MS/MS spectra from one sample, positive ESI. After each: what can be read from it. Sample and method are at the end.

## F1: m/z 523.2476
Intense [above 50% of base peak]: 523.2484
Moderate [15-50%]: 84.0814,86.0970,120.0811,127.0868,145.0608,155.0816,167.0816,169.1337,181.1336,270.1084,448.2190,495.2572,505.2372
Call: Precursor loses H2O to 505.2372. Candidate ion formulas, none certain: C26H39N2O7S+ (91% of fragment height); C22H39N2O12+ (90% of fragment height). Top candidate: [M+H]+ of C26H38N2O7S. Assuming C26H39N2O7S+: assigned ions: 505.2372 C26H37N2O6S+, 181.1336 C10H17N2O+, 169.1337 C9H17N2O+, 167.0816 C8H11N2O2+, 155.0816 C7H11N2O2+, 145.0608 C5H9N2O3+, 127.0868 C6H11N2O+, 120.0811 C8H10N+, 86.0970 C5H12N+, 84.0814 C5H10N+. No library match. Eluted at 3.5 min.

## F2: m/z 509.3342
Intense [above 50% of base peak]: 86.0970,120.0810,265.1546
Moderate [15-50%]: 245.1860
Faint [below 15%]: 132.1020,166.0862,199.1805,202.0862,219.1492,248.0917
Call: [M+NH4]+ of C26H41N3O6; a weak lead is CCCCC(NC(=O)C(CC(C)C)NC(=O)C(Cc1ccccc1)NC(=O)OC(C)(C)C)C(=O)O or something close to it. (p = 0.50). Eluted at 3.3 min.
Assigned peaks: 86.0970 C5H12N+; 120.0810 C8H10N+; 132.1020 C6H14NO2+; 166.0862 C9H12NO2+; 202.0862 C12H12NO2+; 219.1492 C13H19N2O+; 245.1860 C12H25N2O3+; 248.0917 C13H14NO4+; 265.1546 C14H21N2O3+

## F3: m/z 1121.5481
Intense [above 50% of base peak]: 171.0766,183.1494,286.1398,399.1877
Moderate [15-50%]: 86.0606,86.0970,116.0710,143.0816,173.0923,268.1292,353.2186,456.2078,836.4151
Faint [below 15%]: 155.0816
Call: Small ions: 173.0923 C7H13N2O3+, 171.0766 C7H11N2O3+, 143.0816 C6H11N2O2+, 116.0710 C5H10NO2+, 86.0970 C5H12N+, 86.0606 C4H8NO+. Possible markers: 86.0970 (leucine or isoleucine immonium). Formula: undetermined. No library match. Eluted at 3.5 min.

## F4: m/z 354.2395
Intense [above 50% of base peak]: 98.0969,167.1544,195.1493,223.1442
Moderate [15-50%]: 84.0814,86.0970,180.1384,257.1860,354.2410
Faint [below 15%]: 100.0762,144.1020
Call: Best ion formula, uncertain: C18H32N3O4+. A better scan would help confirm this. (p = 0.66). Eluted at 3.2 min.
Assigned peaks: 84.0814 C5H10N+; 86.0970 C5H12N+; 98.0969 C6H12N+; 167.1544 C10H19N2+; 180.1384 C11H18NO+; 195.1493 C11H19N2O+; 223.1442 C12H19N2O2+; 257.1860 C13H25N2O3+ (loss of C5H7NO); 354.2410 C18H32N3O4+ precursor

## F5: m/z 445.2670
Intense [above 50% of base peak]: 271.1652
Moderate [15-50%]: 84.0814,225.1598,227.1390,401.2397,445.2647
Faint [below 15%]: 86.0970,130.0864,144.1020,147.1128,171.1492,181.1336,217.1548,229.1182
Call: Best ion formula, uncertain: C20H37N4O7+. This ion alone may not settle the call. (p = 0.84). Eluted at 3.5 min.
Assigned peaks: 84.0814 C5H10N+; 86.0970 C5H12N+; 130.0864 C6H12NO2+; 144.1020 C7H14NO2+; 147.1128 C6H15N2O2+; 171.1492 C9H19N2O+; 181.1336 C10H17N2O+; 217.1548 C10H21N2O3+; 225.1598 C12H21N2O2+; 227.1390 C11H19N2O3+; 229.1182 C10H17N2O4+; 271.1652 C13H23N2O4+; 401.2397 C18H33N4O6+ (loss of C2H4O); 445.2647 C20H37N4O7+ precursor

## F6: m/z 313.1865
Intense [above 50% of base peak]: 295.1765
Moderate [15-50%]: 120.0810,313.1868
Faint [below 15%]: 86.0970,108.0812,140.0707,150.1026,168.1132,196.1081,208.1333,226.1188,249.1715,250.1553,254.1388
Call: Ion C14H25N4O4+, likely [M+H]+ of C14H24N4O4; structure open. (p = 0.79). Eluted at 3.3 min.
Assigned peaks: 108.0812 C7H10N+; 120.0810 C8H10N+; 140.0707 C7H10NO2+; 150.1026 C8H12N3+; 168.1132 C8H14N3O+; 196.1081 C9H14N3O2+; 208.1333 C12H18NO2+; 226.1188 C10H16N3O3+ (loss of C4H9NO); 249.1715 C13H21N4O+ (loss of CH2O2 + H2O); 250.1553 C13H20N3O2+ (loss of CH5NO2); 254.1388 C13H20NO4+ (loss of CH5N3); 295.1765 C14H23N4O3+ (loss of H2O); 313.1868 C14H25N4O4+ precursor

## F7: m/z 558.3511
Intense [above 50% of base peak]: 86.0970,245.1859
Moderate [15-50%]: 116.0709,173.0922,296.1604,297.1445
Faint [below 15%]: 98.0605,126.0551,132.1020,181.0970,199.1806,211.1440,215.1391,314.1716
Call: Best ion formula, uncertain: C26H48N5O8+. (p = 0.78). Eluted at 3.4 min.
Assigned peaks: 86.0970 C5H12N+; 116.0709 C5H10NO2+; 132.1020 C6H14NO2+; 173.0922 C7H13N2O3+; 199.1806 C11H23N2O+; 211.1440 C11H19N2O2+; 245.1859 C12H25N2O3+; 296.1604 C14H22N3O4+; 297.1445 C14H21N2O5+; 314.1716 C14H24N3O5+

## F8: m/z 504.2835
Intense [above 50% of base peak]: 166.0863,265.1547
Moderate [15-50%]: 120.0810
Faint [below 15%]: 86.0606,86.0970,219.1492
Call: Small ions: 120.0810 C8H10N+, 86.0970 C5H12N+. Possible markers: 120.0810 (phenylalanine immonium). Formula: undetermined. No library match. Eluted at 3.2 min.

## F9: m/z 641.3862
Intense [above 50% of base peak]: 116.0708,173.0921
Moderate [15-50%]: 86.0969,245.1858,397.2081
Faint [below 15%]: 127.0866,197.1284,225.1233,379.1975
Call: Small ions: 173.0921 C7H13N2O3+, 116.0708 C5H10NO2+, 86.0969 C5H12N+. Possible markers: 86.0969 (leucine or isoleucine immonium). Candidate ion formulas, none certain: C29H57N2O13+ (96% of fragment height). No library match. Eluted at 3.4 min.

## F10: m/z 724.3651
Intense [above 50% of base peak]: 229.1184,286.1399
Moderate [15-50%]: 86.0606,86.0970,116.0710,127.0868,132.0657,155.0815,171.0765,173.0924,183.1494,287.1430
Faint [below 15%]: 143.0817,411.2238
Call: Small ions: 171.0765 C7H11N2O3+, 143.0817 C6H11N2O2+, 132.0657 C5H10NO3+, 127.0868 C6H11N2O+, 116.0710 C5H10NO2+, 86.0970 C5H12N+, 86.0606 C4H8NO+. Possible markers: 86.0970 (leucine or isoleucine immonium). Formula: undetermined. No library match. Eluted at 3.2 min.

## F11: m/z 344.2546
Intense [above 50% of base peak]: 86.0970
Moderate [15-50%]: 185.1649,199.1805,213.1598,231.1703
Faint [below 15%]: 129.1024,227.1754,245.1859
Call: [M+H]+ of C17H33N3O4; a weak lead is Val-Leu-Ile, CCC(C)C(NC(=O)C(CC(C)C)NC(=O)C(N)C(C)C)C(=O)O or something close to it. Likely class: Polypeptides. (p = 0.51). Eluted at 3.3 min.
Assigned peaks: 86.0970 C5H12N+; 185.1649 C10H21N2O+; 199.1805 C11H23N2O+; 213.1598 C11H21N2O2+; 227.1754 C12H23N2O2+; 231.1703 C11H23N2O3+; 245.1859 C12H25N2O3+ (loss of C5H9NO)

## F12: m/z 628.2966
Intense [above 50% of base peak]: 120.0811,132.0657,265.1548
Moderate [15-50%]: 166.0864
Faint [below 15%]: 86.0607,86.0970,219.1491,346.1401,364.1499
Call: Small ions: 132.0657 C5H10NO3+, 120.0811 C8H10N+, 86.0607 C4H8NO+. Possible markers: 120.0811 (phenylalanine immonium). Formula: undetermined. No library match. Eluted at 3.2 min.

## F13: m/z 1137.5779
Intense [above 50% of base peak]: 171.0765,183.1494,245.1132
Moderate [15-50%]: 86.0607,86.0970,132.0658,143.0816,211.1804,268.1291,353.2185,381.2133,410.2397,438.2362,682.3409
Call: Small ions: 171.0765 C7H11N2O3+, 143.0816 C6H11N2O2+, 132.0658 C5H10NO3+, 86.0970 C5H12N+, 86.0607 C4H8NO+. Possible markers: 86.0970 (leucine or isoleucine immonium). Formula: undetermined. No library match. Eluted at 3.5 min.

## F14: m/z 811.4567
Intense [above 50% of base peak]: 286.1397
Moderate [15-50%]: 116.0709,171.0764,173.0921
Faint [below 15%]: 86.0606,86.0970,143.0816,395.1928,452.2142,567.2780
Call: Small ions: 173.0921 C7H13N2O3+, 171.0764 C7H11N2O3+, 143.0816 C6H11N2O2+, 116.0709 C5H10NO2+, 86.0970 C5H12N+, 86.0606 C4H8NO+. Formula: undetermined. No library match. Eluted at 3.3 min.

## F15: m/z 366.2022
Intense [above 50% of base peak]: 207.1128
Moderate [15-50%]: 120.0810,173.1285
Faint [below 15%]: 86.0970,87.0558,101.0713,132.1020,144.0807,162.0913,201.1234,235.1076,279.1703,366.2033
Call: Ion C18H28N3O5+, likely [M+H]+ of C18H27N3O5; structure open. Likely class: Polypeptides. (p = 0.98). Eluted at 3.3 min.
Structure candidates for C18H27N3O5 [M+H]+, most likely first: 0.20 Ser-Phe-Leu, CC(C)CC(NC(=O)C(Cc1ccccc1)NC(=O)C(N)CO)C(=O)O; 0.14 Ser-Phe-Ile, CCC(C)C(NC(=O)C(Cc1ccccc1)NC(=O)C(N)CO)C(=O)O; 0.66 other
Assigned peaks: 86.0970 C5H12N+; 87.0558 C3H7N2O+; 120.0810 C8H10N+; 144.0807 C10H10N+; 162.0913 C10H12NO+; 173.1285 C8H17N2O2+; 201.1234 C9H17N2O3+; 207.1128 C11H15N2O2+; 235.1076 C12H15N2O3+; 366.2033 C18H28N3O5+ precursor

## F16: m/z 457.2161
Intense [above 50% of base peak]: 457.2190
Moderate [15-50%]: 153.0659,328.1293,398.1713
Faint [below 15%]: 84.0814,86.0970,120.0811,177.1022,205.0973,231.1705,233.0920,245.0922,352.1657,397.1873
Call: Small ions: 120.0811 C8H10N+, 86.0970 C5H12N+, 84.0814 C5H10N+. Possible markers: 86.0970 (leucine or isoleucine immonium). Formula: undetermined. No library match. Eluted at 3.2 min.

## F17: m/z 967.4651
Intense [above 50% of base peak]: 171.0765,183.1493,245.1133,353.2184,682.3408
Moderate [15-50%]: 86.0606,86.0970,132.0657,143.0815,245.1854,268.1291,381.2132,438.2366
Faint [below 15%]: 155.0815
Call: Small ions: 171.0765 C7H11N2O3+, 143.0815 C6H11N2O2+, 132.0657 C5H10NO3+, 86.0970 C5H12N+, 86.0606 C4H8NO+. Possible markers: 86.0970 (leucine or isoleucine immonium). Formula: undetermined. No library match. Eluted at 3.4 min.

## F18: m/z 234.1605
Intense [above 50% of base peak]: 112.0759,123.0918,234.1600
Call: Ion C13H20N3O+, likely [M+H]+ of C13H19N3O; structure open. (p = 0.81). Eluted at 3.5 min.
Assigned peaks: 112.0759 C6H10NO+; 123.0918 C7H11N2+; 234.1600 C13H20N3O+ precursor

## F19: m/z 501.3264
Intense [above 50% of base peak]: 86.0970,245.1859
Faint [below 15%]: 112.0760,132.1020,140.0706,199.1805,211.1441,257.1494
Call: Best ion formula, uncertain: C24H45N4O7+. (p = 0.81). Eluted at 3.3 min.
Assigned peaks: 86.0970 C5H12N+; 112.0760 C6H10NO+; 132.1020 C6H14NO2+; 140.0706 C7H10NO2+; 199.1805 C11H23N2O+; 211.1441 C11H19N2O2+; 245.1859 C12H25N2O3+; 257.1494 C12H21N2O4+

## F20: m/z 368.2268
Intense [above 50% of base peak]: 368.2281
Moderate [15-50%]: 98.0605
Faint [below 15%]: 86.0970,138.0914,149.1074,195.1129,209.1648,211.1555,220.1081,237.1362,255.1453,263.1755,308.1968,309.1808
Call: Small ions: 149.1074 C9H13N2+, 98.0605 C5H8NO+, 86.0970 C5H12N+. Possible markers: 86.0970 (leucine or isoleucine immonium). Formula: undetermined. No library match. Eluted at 3.2 min.

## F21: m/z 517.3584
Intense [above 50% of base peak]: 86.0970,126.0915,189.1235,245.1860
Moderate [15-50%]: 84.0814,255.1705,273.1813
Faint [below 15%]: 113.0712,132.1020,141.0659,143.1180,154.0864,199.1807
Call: Small ions: 126.0915 C7H12NO+, 86.0970 C5H12N+, 84.0814 C5H10N+. Possible markers: 86.0970 (leucine or isoleucine immonium), 84.0814 (lysine or pipecolate immonium). Formula: undetermined. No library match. Eluted at 3.4 min.

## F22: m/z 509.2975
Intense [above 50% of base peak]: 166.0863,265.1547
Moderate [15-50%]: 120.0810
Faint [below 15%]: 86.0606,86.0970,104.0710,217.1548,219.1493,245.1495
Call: Best ion formula, uncertain: C25H41N4O7+. This ion alone may not settle the call. (p = 0.70). Eluted at 3.2 min.
Assigned peaks: 86.0606 C4H8NO+; 86.0970 C5H12N+; 104.0710 C4H10NO2+; 120.0810 C8H10N+; 166.0863 C9H12NO2+; 245.1495 C11H21N2O4+; 265.1547 C14H21N2O3+

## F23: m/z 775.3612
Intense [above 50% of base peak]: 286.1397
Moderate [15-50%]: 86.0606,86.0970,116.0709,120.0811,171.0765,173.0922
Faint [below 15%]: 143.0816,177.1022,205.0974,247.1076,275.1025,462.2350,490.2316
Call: Small ions: 173.0922 C7H13N2O3+, 171.0765 C7H11N2O3+, 143.0816 C6H11N2O2+, 120.0811 C8H10N+, 116.0709 C5H10NO2+, 86.0970 C5H12N+, 86.0606 C4H8NO+. Possible markers: 120.0811 (phenylalanine immonium), 86.0970 (leucine or isoleucine immonium). Formula: undetermined. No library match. Eluted at 3.4 min.

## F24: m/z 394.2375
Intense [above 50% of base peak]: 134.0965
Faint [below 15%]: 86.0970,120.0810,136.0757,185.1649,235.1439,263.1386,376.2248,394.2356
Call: Small ions: 134.0965 C9H12N+, 86.0970 C5H12N+. Formula: undetermined. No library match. Eluted at 3.5 min.

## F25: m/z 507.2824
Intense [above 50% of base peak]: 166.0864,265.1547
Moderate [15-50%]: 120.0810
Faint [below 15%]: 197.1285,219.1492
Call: Best ion formula, uncertain: C25H39N4O7+. A better scan would help confirm this. (p = 0.67). Eluted at 3.2 min.
Assigned peaks: 120.0810 C8H10N+; 166.0864 C9H12NO2+; 265.1547 C14H21N2O3+

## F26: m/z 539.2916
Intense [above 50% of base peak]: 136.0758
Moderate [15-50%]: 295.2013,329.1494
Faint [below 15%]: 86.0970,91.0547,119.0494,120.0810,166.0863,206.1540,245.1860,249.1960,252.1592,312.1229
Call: Small ions: 120.0810 C8H10N+, 86.0970 C5H12N+. Candidate ion formulas, none certain: C34H39N2O4+ (100% of fragment height). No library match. Eluted at 3.3 min.

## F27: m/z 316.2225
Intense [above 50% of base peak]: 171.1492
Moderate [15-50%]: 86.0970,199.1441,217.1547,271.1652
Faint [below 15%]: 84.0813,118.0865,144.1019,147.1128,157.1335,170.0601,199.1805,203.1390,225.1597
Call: [M+H]+ of C15H29N3O4; a weak lead is CC(C)C(N)C(=O)NC(C(=O)NC(C(=O)O)C(C)C)C(C)C or something close to it. (p = 0.51). Eluted at 3.5 min.
Structure candidates for C15H29N3O4 [M+H]+, most likely first: 0.42 CC(C)C(N)C(=O)NC(C(=O)NC(C(=O)O)C(C)C)C(C)C; 0.58 other
Assigned peaks: 86.0970 C5H12N+; 118.0865 C5H12NO2+; 144.1019 C7H14NO2+; 157.1335 C8H17N2O+; 170.0601 C11H8NO+; 171.1492 C9H19N2O+; 199.1441 C10H19N2O2+; 199.1805 C11H23N2O+; 217.1547 C10H21N2O3+ (loss of C5H9NO); 225.1597 C12H21N2O2+ (loss of C3H9NO2); 271.1652 C13H23N2O4+ (loss of C2H7N)

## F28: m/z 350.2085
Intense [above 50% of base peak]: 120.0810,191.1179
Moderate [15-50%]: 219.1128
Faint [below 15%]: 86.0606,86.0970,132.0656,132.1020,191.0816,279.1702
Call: [M+H]+ of C18H27N3O4; a weak lead is Ala-Phe-Ile, CCC(C)C(NC(=O)C(Cc1ccccc1)NC(=O)C(C)N)C(=O)O or something close to it. (p = 0.51). Eluted at 3.5 min.
Structure candidates for C18H27N3O4 [M+H]+, most likely first: 0.16 Ala-Phe-Leu, CC(C)CC(NC(=O)C(Cc1ccccc1)NC(=O)C(C)N)C(=O)O; 0.12 Ala-Phe-Ile, CCC(C)C(NC(=O)C(Cc1ccccc1)NC(=O)C(C)N)C(=O)O; 0.72 other
Assigned peaks: 86.0970 C5H12N+; 120.0810 C8H10N+; 132.0656 C5H10NO3+; 191.1179 C11H15N2O+; 219.1128 C12H15N2O2+; 279.1702 C15H23N2O3+ (loss of C3H5NO)

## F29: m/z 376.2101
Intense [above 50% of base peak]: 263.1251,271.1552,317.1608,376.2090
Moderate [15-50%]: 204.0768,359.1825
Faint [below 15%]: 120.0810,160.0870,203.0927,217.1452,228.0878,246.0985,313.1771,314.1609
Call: Precursor loses NH3 to 359.1825. Candidate ion formulas, none certain: C16H30N3O7+ (100% of fragment height); C17H26N7O3+ (100% of fragment height). Assuming C16H30N3O7+: fragment formulas: 359.1825 C16H27N2O7+, 317.1608 C15H25O7+, 314.1609 C15H24NO6+, 313.1771 C15H25N2O5+, 271.1552 C14H23O5+, 263.1251 C10H19N2O6+, 246.0985 C10H16NO6+, 228.0878 C10H14NO5+, 204.0768 C10H10N3O2+, 203.0927 C9H15O5+, 160.0870 C9H10N3+, 120.0810 C8H10N+. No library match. Eluted at 3.4 min.

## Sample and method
Sample origin: Alteromonas
Acquired on: Q Exactive
Extract: PPL SPE, not acidified
Genotype: wild type
Medium: iron-supplemented medium
Project: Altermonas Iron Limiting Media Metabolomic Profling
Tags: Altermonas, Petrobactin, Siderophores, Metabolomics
